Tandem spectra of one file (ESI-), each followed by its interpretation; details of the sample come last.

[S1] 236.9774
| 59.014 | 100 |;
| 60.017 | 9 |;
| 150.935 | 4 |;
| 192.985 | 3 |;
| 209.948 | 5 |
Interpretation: Ranked ion formulas (unconfirmed): C7H10BrO4- 0.15. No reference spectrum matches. The spectrum may be mixed. RT = 9.7 min Energy setting: 40.

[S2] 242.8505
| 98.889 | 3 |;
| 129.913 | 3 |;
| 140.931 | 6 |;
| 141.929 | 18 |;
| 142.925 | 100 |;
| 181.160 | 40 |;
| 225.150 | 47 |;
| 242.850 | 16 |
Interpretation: Reads as inorganic or metal-containing ion. The spectrum may be mixed. RT = 10.7 min Energy setting: 40.

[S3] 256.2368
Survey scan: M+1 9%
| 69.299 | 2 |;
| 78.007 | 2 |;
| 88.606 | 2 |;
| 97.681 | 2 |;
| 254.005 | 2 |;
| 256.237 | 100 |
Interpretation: Tentative composition C16H31O2-. The selected precursor is its M+1 isotope peak. RT = 9.8 min Energy setting: 40.

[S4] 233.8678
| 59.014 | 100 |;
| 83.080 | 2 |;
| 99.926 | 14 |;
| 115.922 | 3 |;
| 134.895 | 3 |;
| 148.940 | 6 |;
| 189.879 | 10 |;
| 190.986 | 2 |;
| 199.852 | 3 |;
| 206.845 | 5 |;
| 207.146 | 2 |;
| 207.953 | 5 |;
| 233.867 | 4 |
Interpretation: Reads as inorganic or metal-containing ion. RT = 9.6 min Energy setting: 40.

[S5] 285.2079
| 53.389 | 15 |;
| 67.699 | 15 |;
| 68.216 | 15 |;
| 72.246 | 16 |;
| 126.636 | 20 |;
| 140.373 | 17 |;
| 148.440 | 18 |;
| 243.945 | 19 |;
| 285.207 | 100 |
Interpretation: Tentative composition C16H29O4-. This scan alone may not settle the call. The spectrum may be mixed. RT = 11.6 min Energy setting: 40.

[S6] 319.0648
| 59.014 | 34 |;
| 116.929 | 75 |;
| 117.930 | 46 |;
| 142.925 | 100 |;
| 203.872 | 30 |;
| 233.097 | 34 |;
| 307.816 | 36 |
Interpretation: Reads as inorganic or metal-containing ion. RT = 10.8 min Energy setting: 40.

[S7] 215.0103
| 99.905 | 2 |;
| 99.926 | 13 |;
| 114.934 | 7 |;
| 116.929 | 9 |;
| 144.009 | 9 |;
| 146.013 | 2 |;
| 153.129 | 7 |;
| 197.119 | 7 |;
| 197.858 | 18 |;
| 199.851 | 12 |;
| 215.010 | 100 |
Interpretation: Reads as inorganic or metal-containing ion. The spectrum may be mixed. RT = 8.8 min Energy setting: 40.

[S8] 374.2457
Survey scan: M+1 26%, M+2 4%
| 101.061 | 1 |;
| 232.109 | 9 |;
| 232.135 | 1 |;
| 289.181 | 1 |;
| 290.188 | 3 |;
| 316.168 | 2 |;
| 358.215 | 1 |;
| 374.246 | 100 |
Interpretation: [M-H]- of C21H33N3O3; best candidate, uncertain: CC(C)(C)C(=O)Nc1cc(NC(=O)C(C)(C)C)cc(NC(=O)C(C)(C)C)c1. Class: Benzene and substituted derivatives. RT = 11.9 min Energy setting: 40.
Peaks:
- 374.246 C21H32N3O3- (precursor)
- 358.215 C20H28N3O3-
- 316.168 C17H22N3O3-
- 290.188 C16H24N3O2-
- 289.181 C18H25O3-
- 232.135 C14H18NO2-
- 232.109 C12H14N3O2-
- 101.061 C5H9O2-
Structure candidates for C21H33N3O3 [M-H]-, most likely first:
- CC(C)(C)C(=O)Nc1cc(NC(=O)C(C)(C)C)cc(NC(=O)C(C)(C)C)c1 (0.65)
- CC(C)(C)C(=O)Nc1ccc(NC(=O)C(C)(C)C)c(NC(=O)C(C)(C)C)c1 (0.03)
- other (0.32)

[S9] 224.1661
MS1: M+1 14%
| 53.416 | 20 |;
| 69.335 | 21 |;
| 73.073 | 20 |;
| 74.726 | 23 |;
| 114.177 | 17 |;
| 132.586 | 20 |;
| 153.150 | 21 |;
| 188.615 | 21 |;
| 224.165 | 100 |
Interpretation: Tentative composition C13H22NO2-. This scan alone may not settle the call. Some main peaks are unassigned, so the spectrum may be mixed. RT = 11.6 min Energy setting: 40.

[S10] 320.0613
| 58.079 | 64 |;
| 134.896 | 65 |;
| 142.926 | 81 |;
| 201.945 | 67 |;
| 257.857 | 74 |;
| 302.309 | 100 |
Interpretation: Reads as inorganic or metal-containing ion. RT = 11.0 min Energy setting: 40.

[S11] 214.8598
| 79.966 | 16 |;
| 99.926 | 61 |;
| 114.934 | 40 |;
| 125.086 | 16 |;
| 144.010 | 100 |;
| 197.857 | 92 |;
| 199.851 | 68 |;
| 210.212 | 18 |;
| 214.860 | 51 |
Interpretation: Reads as inorganic or metal-containing ion. The spectrum may be mixed. RT = 8.3 min Energy setting: 40.

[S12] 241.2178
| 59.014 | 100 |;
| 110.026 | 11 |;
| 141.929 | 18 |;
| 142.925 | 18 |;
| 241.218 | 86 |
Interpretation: Ion C15H29O2-, likely [M-H]- of C15H30O2; structure open. The spectrum may be mixed. RT = 9.2 min Energy setting: 40.
Peaks:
- 241.218 C15H29O2- (precursor)
- 59.014 C2H3O2-
Structure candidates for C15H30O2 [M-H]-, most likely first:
- Tridecyl acetate, CCCCCCCCCCCCCOC(C)=O (0.07)
- 11-methyldodecyl acetate, CC(=O)OCCCCCCCCCCC(C)C (0.03)
- other (0.90)

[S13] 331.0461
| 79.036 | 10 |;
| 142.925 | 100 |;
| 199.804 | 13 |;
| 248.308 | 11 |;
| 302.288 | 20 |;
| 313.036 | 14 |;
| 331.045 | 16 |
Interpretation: Ranked ion formulas (unconfirmed): C16H16BrN2O- 0.57. Top candidate: [M-H]- of C16H17BrN2O. Assuming C16H16BrN2O-: fragments: 313.036 C16H14BrN2-, 142.925 C3BrN2-. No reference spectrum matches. The spectrum may be mixed. RT = 11.7 min Energy setting: 40.

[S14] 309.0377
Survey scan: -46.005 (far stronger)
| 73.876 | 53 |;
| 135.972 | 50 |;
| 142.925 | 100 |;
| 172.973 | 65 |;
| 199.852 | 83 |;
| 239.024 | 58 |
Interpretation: Reads as inorganic or metal-containing ion. RT = 11.7 min Energy setting: 40.

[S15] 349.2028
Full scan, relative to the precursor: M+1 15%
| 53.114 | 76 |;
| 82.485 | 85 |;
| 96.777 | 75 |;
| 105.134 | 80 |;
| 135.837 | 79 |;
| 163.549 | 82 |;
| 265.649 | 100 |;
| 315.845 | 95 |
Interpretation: Tentative composition C20H29O5-. Some main peaks are unassigned, so the spectrum may be mixed. RT = 12.0 min Energy setting: 40.

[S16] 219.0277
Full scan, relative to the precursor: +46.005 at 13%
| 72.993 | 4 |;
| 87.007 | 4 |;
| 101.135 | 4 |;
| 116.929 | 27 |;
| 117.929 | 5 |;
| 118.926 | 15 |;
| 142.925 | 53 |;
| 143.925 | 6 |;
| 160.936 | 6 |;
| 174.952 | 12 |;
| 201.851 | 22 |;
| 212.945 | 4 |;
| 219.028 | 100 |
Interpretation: Reads as inorganic or metal-containing ion. RT = 9.3 min Energy setting: 40.

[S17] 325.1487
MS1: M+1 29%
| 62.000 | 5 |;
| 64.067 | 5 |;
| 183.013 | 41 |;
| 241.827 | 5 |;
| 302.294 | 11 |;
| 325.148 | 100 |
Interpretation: Ranked ion formulas (unconfirmed): C17H25O4S- 0.13. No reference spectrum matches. RT = 12.0 min Energy setting: 40.

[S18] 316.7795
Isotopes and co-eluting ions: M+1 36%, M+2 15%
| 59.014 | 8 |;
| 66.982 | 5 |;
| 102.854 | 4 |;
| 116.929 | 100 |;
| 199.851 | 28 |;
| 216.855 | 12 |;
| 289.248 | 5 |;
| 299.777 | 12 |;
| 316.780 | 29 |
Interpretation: Reads as inorganic or metal-containing ion. RT = 10.3 min Energy setting: 40.

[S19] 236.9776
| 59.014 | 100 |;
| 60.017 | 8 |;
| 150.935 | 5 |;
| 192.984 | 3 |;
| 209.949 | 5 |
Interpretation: Ranked ion formulas (unconfirmed): C7H10BrO4- 0.10. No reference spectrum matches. The spectrum may be mixed. RT = 10.6 min Energy setting: 40.

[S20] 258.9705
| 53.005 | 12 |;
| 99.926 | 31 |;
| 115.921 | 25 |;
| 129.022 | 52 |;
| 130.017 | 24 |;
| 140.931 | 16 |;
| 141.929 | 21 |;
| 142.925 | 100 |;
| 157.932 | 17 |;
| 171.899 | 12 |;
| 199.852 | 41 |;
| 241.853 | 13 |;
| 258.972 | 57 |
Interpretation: Reads as inorganic or metal-containing ion. The spectrum may be mixed. RT = 11.8 min Energy setting: 40.

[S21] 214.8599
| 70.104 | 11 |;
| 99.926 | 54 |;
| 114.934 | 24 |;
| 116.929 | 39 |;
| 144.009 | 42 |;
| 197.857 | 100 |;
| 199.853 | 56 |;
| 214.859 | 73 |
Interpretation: Reads as inorganic or metal-containing ion. The spectrum may be mixed. RT = 9.0 min Energy setting: 40.

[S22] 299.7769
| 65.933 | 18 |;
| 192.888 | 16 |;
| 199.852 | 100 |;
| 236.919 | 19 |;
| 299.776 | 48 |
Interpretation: Reads as inorganic or metal-containing ion. RT = 9.4 min Energy setting: 40.

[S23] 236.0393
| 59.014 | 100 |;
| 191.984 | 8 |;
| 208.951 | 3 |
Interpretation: Ion C11H10NO3S-, likely [M-H]- of C11H11NO3S; structure open. RT = 10.3 min Energy setting: 40.
Peaks:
- 59.014 C2H3O2-

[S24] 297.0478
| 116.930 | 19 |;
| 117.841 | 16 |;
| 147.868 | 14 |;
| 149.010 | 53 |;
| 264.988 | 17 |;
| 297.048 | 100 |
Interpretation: Reads as inorganic or metal-containing ion. RT = 12.1 min Energy setting: 40.

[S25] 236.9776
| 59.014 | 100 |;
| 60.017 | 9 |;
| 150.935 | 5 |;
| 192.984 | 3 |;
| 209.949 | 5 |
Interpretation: Ranked ion formulas (unconfirmed): C7H10BrO4- 0.10. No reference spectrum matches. The spectrum may be mixed. RT = 10.2 min Energy setting: 40.

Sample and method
Organism: Mus musculus
MS platform: Thermo Q Exactive HF hybrid Orbitrap
Study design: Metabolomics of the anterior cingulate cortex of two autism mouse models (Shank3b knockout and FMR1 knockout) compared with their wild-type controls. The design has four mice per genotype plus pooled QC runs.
Strain: FVB129 (wild-type control for FMR1)
Genotype: wild type
Material: anterior cingulate cortex
This injection: chromatography: Reversed phase; Thermo Hypersil GOLD aQ (100 x 2.1mm,1.9um)
Data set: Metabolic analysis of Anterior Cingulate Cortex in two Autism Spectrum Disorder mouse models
